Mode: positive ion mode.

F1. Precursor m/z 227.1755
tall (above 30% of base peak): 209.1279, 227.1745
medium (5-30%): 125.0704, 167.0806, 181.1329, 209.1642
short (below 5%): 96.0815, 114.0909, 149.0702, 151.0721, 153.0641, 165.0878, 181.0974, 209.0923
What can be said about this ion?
Ion formula probably C12H23N2O2+. Retention time: 2.3 min.

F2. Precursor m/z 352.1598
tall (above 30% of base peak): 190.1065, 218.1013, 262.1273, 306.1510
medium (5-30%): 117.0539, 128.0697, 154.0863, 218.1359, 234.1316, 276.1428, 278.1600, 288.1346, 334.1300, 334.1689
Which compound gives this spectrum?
C14H26NO9+; most likely C14H25NO9 as [M+H]+. No structure assigned. Likely class: Carboxylic acids and derivatives. A better scan would help confirm this. Retention time: 2.4 min.
Annotated peaks: 276.1428 = C12H22NO6+ (C2H4O3 lost) | 262.1273 = C11H20NO6+ (C3H6O3 lost) | 234.1316 = C10H20NO5+ | 218.1013 = C9H16NO5+ | 190.1065 = C8H16NO4+ | 154.0863 = C8H12NO2+ | 128.0697 = C6H10NO2+ | 117.0539 = C5H9O3+

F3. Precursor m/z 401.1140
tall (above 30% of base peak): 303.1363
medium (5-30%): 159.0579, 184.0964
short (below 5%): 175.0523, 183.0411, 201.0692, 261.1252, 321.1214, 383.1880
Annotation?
[M+H]+ of C13H25N2O8PS; best candidate, uncertain: S-acetylphosphopantotheine, CC(=O)SCCNC(=O)CCNC(=O)C(O)C(C)(C)COP(=O)(O)O. Likely class: Carboxylic acids and derivatives. Retention time: 2.5 min.
Chance of each structure for C13H25N2O8PS [M+H]+: 0.66 S-acetylphosphopantotheine, CC(=O)SCCNC(=O)CCNC(=O)C(O)C(C)(C)COP(=O)(O)O | 0.34 something else
Annotated peaks: 303.1363 = C13H23N2O4S+ (H3PO4 lost) | 261.1252 = C11H21N2O3S+ | 184.0964 = C9H14NO3+ | 159.0579 = C6H11N2OS+

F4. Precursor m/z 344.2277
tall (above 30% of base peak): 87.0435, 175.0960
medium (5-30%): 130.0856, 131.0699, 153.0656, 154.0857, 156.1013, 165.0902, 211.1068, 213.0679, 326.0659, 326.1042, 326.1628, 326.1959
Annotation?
[M+NH4]+ of C14H30O8; best candidate, uncertain: heptaethylene glycol, OCCOCCOCCOCCOCCOCCOCCO. A better scan would help confirm this. Retention time: 2.5 min.
Chance of each structure for C14H30O8 [M+NH4]+: 0.54 heptaethylene glycol, OCCOCCOCCOCCOCCOCCOCCO | 0.03 CCOC(O)COCCOCCOCCOCCOCCO | 0.43 something else
Annotated peaks: 175.0960 = C8H15O4+ | 165.0902 = C10H13O2+ | 156.1013 = C8H14NO2+ | 154.0857 = C8H12NO2+ | 131.0699 = C6H11O3+ | 87.0435 = C4H7O2+

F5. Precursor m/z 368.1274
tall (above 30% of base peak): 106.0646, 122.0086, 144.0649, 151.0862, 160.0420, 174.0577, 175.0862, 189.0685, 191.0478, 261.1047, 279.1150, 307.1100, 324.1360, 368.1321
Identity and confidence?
Tentatively CC1(C)SC(C(NC(=O)C(N)c2ccccc2)C(=O)O)NC1C(=O)O or a related isomer (C16H21N3O5S, [M+H]+). Likely class: Carboxylic acids and derivatives. A better scan would help confirm this. Retention time: 2.5 min.
Chance of each structure for C16H21N3O5S [M+H]+: 0.31 CC1(C)SC(C(NC(=O)C(N)c2ccccc2)C(=O)O)NC1C(=O)O | 0.69 something else
Annotated peaks: 324.1360 = C15H22N3O3S+ (CO2 lost) | 307.1100 = C15H19N2O3S+ (CH3NO2 lost) | 279.1150 = C14H19N2O2S+ (C2H3NO3 lost) | 261.1047 = C14H17N2OS+ | 175.0862 = C10H11N2O+ | 174.0577 = C7H12NO2S+ | 160.0420 = C6H10NO2S+ | 151.0862 = C8H11N2O+ | 144.0649 = C6H10NO3+ | 122.0086 = C2H4NO5+ | 106.0646 = C7H8N+

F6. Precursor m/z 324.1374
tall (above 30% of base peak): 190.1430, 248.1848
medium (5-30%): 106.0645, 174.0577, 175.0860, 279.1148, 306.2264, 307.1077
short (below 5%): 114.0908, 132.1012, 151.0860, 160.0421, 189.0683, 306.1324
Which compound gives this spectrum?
Composition C15H22N3O3S+; not identified further. A better scan would help confirm this. Retention time: 2.5 min.

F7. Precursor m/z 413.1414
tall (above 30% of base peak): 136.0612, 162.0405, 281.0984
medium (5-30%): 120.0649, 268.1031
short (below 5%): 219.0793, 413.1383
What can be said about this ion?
[M+H]+ of C15H20N6O8, probably N6-Threonylcarbamoyladenosine, CC(O)C(NC(=O)Nc1ncnc2c1ncn2C1OC(CO)C(O)C1O)C(=O)O. Likely class: Purine nucleosides. Retention time: 2.5 min.
Chance of each structure for C15H20N6O8 [M+H]+: 0.76 N6-Threonylcarbamoyladenosine, CC(O)C(NC(=O)Nc1ncnc2c1ncn2C1OC(CO)C(O)C1O)C(=O)O | 0.24 something else
Annotated peaks: 413.1383 = C15H21N6O8+ (precursor) | 281.0984 = C10H13N6O4+ (*n1cnc2c(NC(=O)NC(C(=O)O)C(C)O)ncnc21) | 268.1031 = C10H14N5O4+ (*Nc1ncnc2c1ncn2C1OC(CO)C(O)C1O) | 162.0405 = C6H4N5O+ | 136.0612 = C5H6N5+ protonated adenine | 120.0649 = C4H10NO3+ (*NC(C(=O)O)C(C)O)

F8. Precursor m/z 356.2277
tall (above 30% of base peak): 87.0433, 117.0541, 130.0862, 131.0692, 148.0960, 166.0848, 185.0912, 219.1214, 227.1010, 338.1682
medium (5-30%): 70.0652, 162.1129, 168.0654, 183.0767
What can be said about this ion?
Ion formula probably C15H34NO8+. A better scan would help confirm this. Retention time: 2.5 min.

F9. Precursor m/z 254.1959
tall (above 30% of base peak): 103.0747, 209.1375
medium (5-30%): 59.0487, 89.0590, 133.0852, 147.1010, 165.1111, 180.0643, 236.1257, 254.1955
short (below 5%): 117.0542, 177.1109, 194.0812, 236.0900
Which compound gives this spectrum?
C11H28NO5+; most likely C11H24O5 as [M+NH4]+. No structure assigned. Likely class: Organooxygen compounds. Retention time: 2.6 min.
Chance of each structure for C11H24O5 [M+NH4]+: 0.21 1-[2-[2-(2-ethoxyethoxy)ethoxy]ethoxy]-2-methoxyethane, CCOCCOCCOCCOCCOC | 0.79 something else
Annotated peaks: 254.1955 = C11H28NO5+ (precursor) | 209.1375 = C9H21O5+ (C2H7N lost) | 165.1111 = C7H17O4+ (C4H11NO lost) | 133.0852 = C6H13O3+ | 103.0747 = C5H11O2+ | 89.0590 = C4H9O2+ | 59.0487 = C3H7O+

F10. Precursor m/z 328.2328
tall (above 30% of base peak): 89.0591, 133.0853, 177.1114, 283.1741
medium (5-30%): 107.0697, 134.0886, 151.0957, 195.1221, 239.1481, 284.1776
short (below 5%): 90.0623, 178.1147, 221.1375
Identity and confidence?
[M+NH4]+ of C14H30O7; best candidate, uncertain: CCOCCOCCOCCOCCOCCOCCO. Likely class: Organooxygen compounds. Retention time: 2.6 min.
Chance of each structure for C14H30O7 [M+NH4]+: 0.62 CCOCCOCCOCCOCCOCCOCCO | 0.38 something else
Annotated peaks: 283.1741 = C12H27O7+ (C2H7N lost) | 239.1481 = C10H23O6+ (C4H11NO lost) | 195.1221 = C8H19O5+ | 177.1114 = C8H17O4+ | 151.0957 = C6H15O4+ | 133.0853 = C6H13O3+ | 107.0697 = C4H11O3+ | 89.0591 = C4H9O2+

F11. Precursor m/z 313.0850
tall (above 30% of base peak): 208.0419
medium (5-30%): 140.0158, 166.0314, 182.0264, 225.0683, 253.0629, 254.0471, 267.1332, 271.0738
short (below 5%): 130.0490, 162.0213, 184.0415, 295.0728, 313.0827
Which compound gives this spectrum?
[M+H]+ of C13H16N2O5S, probably Acetaminophen mercapturate, CC(=O)Nc1ccc(O)c(SCC(NC(C)=O)C(=O)O)c1. Likely class: Carboxylic acids and derivatives. Retention time: 2.7 min.
Chance of each structure for C13H16N2O5S [M+H]+: 0.74 Acetaminophen mercapturate, CC(=O)Nc1ccc(O)c(SCC(NC(C)=O)C(=O)O)c1 | 0.26 something else
Annotated peaks: 313.0827 = C13H17N2O5S+ (precursor) | 271.0738 = C11H15N2O4S+ (C2H2O lost) | 254.0471 = C11H12NO4S+ (C2H5NO lost) | 253.0629 = C11H13N2O3S+ (C2H4O2 lost) | 225.0683 = C10H13N2O2S+ (C3H4O3 lost) | 208.0419 = C10H10NO2S+ | 182.0264 = C8H8NO2S+ (*Sc1cc(NC(C)=O)ccc1O) | 166.0314 = C8H8NOS+ | 162.0213 = C5H8NO3S+ (*SCC(NC(C)=O)C(=O)O) | 140.0158 = C6H6NOS+

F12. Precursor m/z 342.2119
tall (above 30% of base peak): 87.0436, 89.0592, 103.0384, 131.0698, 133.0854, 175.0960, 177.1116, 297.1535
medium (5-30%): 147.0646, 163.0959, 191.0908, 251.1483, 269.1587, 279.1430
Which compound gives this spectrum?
Tentatively CCOC(=O)COCCOCCOCCOCCOCCO or a related isomer (C14H28O8, [M+NH4]+). Retention time: 2.7 min.
Chance of each structure for C14H28O8 [M+NH4]+: 0.42 CCOC(=O)COCCOCCOCCOCCOCCO | 0.58 something else
Annotated peaks: 297.1535 = C12H25O8+ (C2H7N lost) | 279.1430 = C12H23O7+ (C2H9NO lost) | 269.1587 = C11H25O7+ (C3H7NO lost) | 251.1483 = C11H23O6+ (C3H9NO2 lost) | 177.1116 = C8H17O4+ | 175.0960 = C8H15O4+ | 163.0959 = C7H15O4+ | 147.0646 = C6H11O4+ | 133.0854 = C6H13O3+ | 131.0698 = C6H11O3+ | 103.0384 = C4H7O3+ | 89.0592 = C4H9O2+ | 87.0436 = C4H7O2+

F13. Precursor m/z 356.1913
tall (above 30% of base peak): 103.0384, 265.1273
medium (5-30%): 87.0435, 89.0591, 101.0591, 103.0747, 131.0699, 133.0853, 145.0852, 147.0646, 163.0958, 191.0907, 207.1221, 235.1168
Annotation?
[M+NH4]+ of C14H26O9; best candidate, uncertain: CCOC(=O)COCCOCCOCCOCCOCC(=O)O. Likely class: Carboxylic acids and derivatives. Retention time: 2.7 min.
Chance of each structure for C14H26O9 [M+NH4]+: 0.67 CCOC(=O)COCCOCCOCCOCCOCC(=O)O | 0.33 something else
Annotated peaks: 265.1273 = C11H21O7+ (C3H9NO2 lost) | 235.1168 = C10H19O6+ | 207.1221 = C9H19O5+ | 191.0907 = C8H15O5+ | 163.0958 = C7H15O4+ | 147.0646 = C6H11O4+ | 145.0852 = C7H13O3+ | 133.0853 = C6H13O3+ | 131.0699 = C6H11O3+ | 103.0747 = C5H11O2+ | 103.0384 = C4H7O3+ | 101.0591 = C5H9O2+ | 89.0591 = C4H9O2+ | 87.0435 = C4H7O2+

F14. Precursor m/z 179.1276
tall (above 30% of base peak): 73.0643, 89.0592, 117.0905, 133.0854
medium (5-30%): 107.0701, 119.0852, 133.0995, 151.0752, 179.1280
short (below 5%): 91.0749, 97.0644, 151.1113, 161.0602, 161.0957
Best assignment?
Tentatively 2-[2-(2-Ethoxyethoxy)ethoxy]ethanol, CCOCCOCCOCCO or a related isomer (C8H18O4, [M+H]+). Likely class: Organooxygen compounds. Retention time: 2.7 min.
Chance of each structure for C8H18O4 [M+H]+: 0.27 2-[2-(2-Ethoxyethoxy)ethoxy]ethanol, CCOCCOCCOCCO | 0.73 something else
Annotated peaks: 179.1280 = C8H19O4+ (precursor) | 133.0854 = C6H13O3+ (C2H6O lost) | 117.0905 = C6H13O2+ (C2H6O2 lost) | 107.0701 = C4H11O3+ (C4H8O lost) | 97.0644 = C6H9O+ (C2H10O3 lost) | 91.0749 = C4H11O2+ (C4H8O2 lost) | 89.0592 = C4H9O2+ (C4H10O2 lost) | 73.0643 = C4H9O+

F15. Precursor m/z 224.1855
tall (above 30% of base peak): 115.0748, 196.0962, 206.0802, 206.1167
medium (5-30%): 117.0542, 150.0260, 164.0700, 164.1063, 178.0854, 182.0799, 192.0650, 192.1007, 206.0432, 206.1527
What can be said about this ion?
Ion formula probably C10H26NO4+. The call may need more than this one scan. Retention time: 2.8 min.

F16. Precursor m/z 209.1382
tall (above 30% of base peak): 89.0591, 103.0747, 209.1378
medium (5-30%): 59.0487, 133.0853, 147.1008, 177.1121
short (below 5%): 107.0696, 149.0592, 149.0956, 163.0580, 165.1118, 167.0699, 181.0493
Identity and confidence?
[M+H]+ of C9H20O5, probably COCCOCCOCCOCCO. Likely class: Organooxygen compounds. Retention time: 2.8 min.
Chance of each structure for C9H20O5 [M+H]+: 0.80 COCCOCCOCCOCCO | 0.20 something else
Annotated peaks: 209.1378 = C9H21O5+ (precursor) | 177.1121 = C8H17O4+ (CH4O lost) | 165.1118 = C7H17O4+ (C2H4O lost) | 147.1008 = C7H15O3+ (*CCOCCOCCOC) | 133.0853 = C6H13O3+ (C3H8O2 lost) | 103.0747 = C5H11O2+ (*CCOCCOC) | 89.0591 = C4H9O2+ | 59.0487 = C3H7O+

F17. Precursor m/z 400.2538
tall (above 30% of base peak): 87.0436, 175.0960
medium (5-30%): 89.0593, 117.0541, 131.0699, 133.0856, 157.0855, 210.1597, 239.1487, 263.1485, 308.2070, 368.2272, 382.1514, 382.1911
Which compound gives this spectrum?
C17H38NO9+; most likely C17H34O9 as [M+NH4]+. No structure assigned. Retention time: 2.9 min.
Annotated peaks: 368.2272 = C16H34NO8+ (CH4O lost) | 239.1487 = C10H23O6+ | 175.0960 = C8H15O4+ | 157.0855 = C8H13O3+ | 133.0856 = C6H13O3+ | 131.0699 = C6H11O3+ | 117.0541 = C5H9O3+ | 89.0593 = C4H9O2+ | 87.0436 = C4H7O2+

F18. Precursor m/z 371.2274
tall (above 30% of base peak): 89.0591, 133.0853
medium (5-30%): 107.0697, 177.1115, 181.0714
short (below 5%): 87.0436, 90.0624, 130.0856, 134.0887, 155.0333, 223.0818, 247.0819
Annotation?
[M+H]+ of C16H34O9; best candidate, uncertain: Octaethylene glycol, OCCOCCOCCOCCOCCOCCOCCOCCO. Likely class: Organooxygen compounds. Retention time: 2.9 min.
Chance of each structure for C16H34O9 [M+H]+: 0.56 Octaethylene glycol, OCCOCCOCCOCCOCCOCCOCCOCCO | 0.44 something else
Annotated peaks: 177.1115 = C8H17O4+ | 155.0333 = C7H7O4+ | 133.0853 = C6H13O3+ | 107.0697 = C4H11O3+ | 89.0591 = C4H9O2+

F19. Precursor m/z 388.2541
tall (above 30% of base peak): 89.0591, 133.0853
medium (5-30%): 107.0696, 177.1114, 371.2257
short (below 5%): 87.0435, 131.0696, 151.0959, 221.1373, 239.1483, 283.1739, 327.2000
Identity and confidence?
[M+NH4]+ of C16H34O9, probably Octaethylene glycol, OCCOCCOCCOCCOCCOCCOCCOCCO. Likely class: Organooxygen compounds. Retention time: 2.9 min.
Chance of each structure for C16H34O9 [M+NH4]+: 0.89 Octaethylene glycol, OCCOCCOCCOCCOCCOCCOCCOCCO | 0.11 something else
Annotated peaks: 371.2257 = C16H35O9+ (NH3 lost) | 177.1114 = C8H17O4+ (*CCOCCOCCOCCO) | 133.0853 = C6H13O3+ (*CCOCCOCCO) | 107.0696 = C4H11O3+ (*OCCOCCO) | 89.0591 = C4H9O2+ (*CCOCCO) | 87.0435 = C4H7O2+

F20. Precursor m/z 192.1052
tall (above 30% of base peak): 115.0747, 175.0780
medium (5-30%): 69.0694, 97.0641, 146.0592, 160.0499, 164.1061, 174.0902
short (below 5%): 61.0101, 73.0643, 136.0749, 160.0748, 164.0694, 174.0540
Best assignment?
Candidate ion formulas, none certain: C8H18NO2S+, score 0.94. Top candidate: [M+H]+ of C8H17NO2S. Assuming C8H18NO2S+: fragments: 175.0780 C8H15O2S+, 115.0747 C6H11O2+, 97.0641 C6H9O+, 69.0694 C5H9+. Losses from the precursor: NH3 to 175.0780. Retention time: 2.9 min.

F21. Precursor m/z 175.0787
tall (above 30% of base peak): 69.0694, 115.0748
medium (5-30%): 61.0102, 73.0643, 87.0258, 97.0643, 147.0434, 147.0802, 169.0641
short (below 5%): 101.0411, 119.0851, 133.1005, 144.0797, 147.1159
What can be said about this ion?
Candidate ion formulas, none certain: C8H15O2S+, score 0.89. Assuming C8H15O2S+: fragment formulas: 115.0748 C6H11O2+, 97.0643 C6H9O+, 87.0258 C4H7S+, 73.0643 C4H9O+, 69.0694 C5H9+, 61.0102 C2H5S+. Retention time: 2.9 min.

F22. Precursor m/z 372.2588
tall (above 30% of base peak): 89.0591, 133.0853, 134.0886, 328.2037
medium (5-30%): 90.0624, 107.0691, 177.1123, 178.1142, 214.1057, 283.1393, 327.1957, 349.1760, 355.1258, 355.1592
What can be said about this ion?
[M+NH4]+ of C16H34O8; best candidate, uncertain: CCOCCOCCOCCOCCOCCOCCOCCO. Retention time: 3.0 min.

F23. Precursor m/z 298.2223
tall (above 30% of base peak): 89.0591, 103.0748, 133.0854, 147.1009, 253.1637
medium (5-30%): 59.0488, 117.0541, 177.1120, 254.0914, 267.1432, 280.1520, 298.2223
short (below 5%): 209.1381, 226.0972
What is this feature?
Ion formula probably C13H32NO6+. Retention time: 3.0 min.
Annotated peaks: 298.2223 = C13H32NO6+ (precursor) | 253.1637 = C11H25O6+ (C2H7N lost) | 209.1381 = C9H21O5+ (C4H11NO lost) | 147.1009 = C7H15O3+ | 133.0854 = C6H13O3+ | 117.0541 = C5H9O3+ | 103.0748 = C5H11O2+ | 89.0591 = C4H9O2+ | 59.0488 = C3H7O+

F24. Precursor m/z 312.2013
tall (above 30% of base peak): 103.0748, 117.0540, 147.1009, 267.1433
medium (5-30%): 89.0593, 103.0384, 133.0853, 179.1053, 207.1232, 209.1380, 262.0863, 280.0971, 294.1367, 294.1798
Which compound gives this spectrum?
C13H30NO7+; most likely C13H26O7 as [M+NH4]+. No structure assigned. Retention time: 3.1 min.
Chance of each structure for C13H26O7 [M+NH4]+: 0.47 COCCOCCOCCOCCOCCC(=O)OC | 0.04 CCOC(=O)COCCOCCOCCOCCOC | 0.49 something else
Annotated peaks: 267.1433 = C11H23O7+ (C2H7N lost) | 209.1380 = C9H21O5+ | 179.1053 = C11H15O2+ | 147.1009 = C7H15O3+ | 133.0853 = C6H13O3+ | 117.0540 = C5H9O3+ | 103.0748 = C5H11O2+ | 103.0384 = C4H7O3+ | 89.0593 = C4H9O2+

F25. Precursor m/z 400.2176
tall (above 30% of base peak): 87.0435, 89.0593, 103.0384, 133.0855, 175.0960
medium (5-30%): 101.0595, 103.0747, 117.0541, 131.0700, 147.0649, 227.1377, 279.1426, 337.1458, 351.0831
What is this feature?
Ion formula probably C16H34NO10+. A better scan would help confirm this. Retention time: 3.1 min.
Chance of each structure for C16H30O10 [M+NH4]+: 0.08 CCOC(=O)COCCOCCOCCOCCOCCOCC(=O)O (in silico) | 0.06 COC(=O)CCOCCOCCOCCOCCOCCOCC(=O)O | 0.86 something else
Annotated peaks: 279.1426 = C12H23O7+ | 175.0960 = C8H15O4+ | 147.0649 = C6H11O4+ | 133.0855 = C6H13O3+ | 131.0700 = C6H11O3+ | 117.0541 = C5H9O3+ | 103.0747 = C5H11O2+ | 103.0384 = C4H7O3+ | 101.0595 = C5H9O2+ | 89.0593 = C4H9O2+ | 87.0435 = C4H7O2+

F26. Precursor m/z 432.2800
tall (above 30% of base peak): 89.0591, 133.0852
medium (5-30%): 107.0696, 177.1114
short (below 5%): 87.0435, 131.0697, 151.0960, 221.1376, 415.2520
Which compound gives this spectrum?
[M+NH4]+ of C18H38O10, probably Nonaethylene glycol, OCCOCCOCCOCCOCCOCCOCCOCCOCCO. Likely class: Organooxygen compounds. Retention time: 3.1 min.
Chance of each structure for C18H38O10 [M+NH4]+: 0.88 Nonaethylene glycol, OCCOCCOCCOCCOCCOCCOCCOCCOCCO | 0.12 something else
Annotated peaks: 415.2520 = C18H39O10+ (NH3 lost) | 177.1114 = C8H17O4+ (*CCOCCOCCOCCO) | 133.0852 = C6H13O3+ (*CCOCCOCCO) | 107.0696 = C4H11O3+ (*OCCOCCO) | 89.0591 = C4H9O2+ (*CCOCCO)

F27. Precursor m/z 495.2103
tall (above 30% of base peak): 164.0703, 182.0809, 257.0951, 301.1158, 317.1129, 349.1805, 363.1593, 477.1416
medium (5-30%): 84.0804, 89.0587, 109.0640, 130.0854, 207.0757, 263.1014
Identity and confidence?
Fragments with one fitting formula: 130.0854 C6H12NO2+, 109.0640 C7H9O+, 84.0804 C5H10N+. Retention time: 3.1 min.

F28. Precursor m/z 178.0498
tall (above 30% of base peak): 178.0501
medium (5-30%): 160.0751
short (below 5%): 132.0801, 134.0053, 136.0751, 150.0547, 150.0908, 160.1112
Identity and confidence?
Ion formula probably C9H8NO3+. The call may need more than this one scan. Retention time: 3.2 min.

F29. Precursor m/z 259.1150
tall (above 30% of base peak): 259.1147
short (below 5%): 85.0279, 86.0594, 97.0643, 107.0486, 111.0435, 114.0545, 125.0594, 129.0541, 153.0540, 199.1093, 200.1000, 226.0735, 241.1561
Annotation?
Fragments with one fitting formula: 153.0540 C8H9O3+, 114.0545 C5H8NO2+, 107.0486 C7H7O+, 97.0643 C6H9O+, 86.0594 C4H8NO+. Retention time: 3.2 min.

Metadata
Source given for the study: environmental samples
Acquired on: LTQ Orbitrap Elite
Material: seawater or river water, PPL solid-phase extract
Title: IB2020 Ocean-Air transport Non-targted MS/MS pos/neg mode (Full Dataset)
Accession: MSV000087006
